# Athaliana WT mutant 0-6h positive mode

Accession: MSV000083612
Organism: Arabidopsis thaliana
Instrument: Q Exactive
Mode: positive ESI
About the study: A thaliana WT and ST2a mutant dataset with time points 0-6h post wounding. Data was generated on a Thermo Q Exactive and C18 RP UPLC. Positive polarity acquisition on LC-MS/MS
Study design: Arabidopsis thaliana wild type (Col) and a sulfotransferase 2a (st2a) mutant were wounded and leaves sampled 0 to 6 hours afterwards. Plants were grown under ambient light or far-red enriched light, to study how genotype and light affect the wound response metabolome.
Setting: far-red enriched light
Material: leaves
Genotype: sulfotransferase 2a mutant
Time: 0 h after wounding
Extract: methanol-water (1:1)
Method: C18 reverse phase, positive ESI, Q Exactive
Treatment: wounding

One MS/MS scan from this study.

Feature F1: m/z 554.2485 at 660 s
strong (>30%): 225.1017 327.1332 [C15H21NO7+•] 434.2067 462.2019 [C26H28N3O5+ loss of C3H8O3] 472.1860 490.1964 [C27H28N3O6+ loss of C2H8O2] 522.2222
medium (5-30%): 120.0808 [C8H10N+] 211.0863 [C13H11N2O+] 216.0783 239.1176 [C15H15N2O+] 253.0968 [C15H13N2O2+] 430.1752 [C22H26N2O7+•] 494.2278 [C27H32N3O6+ loss of C2H4O2]
Call: Best ion formula, uncertain: C29H36N3O8+.
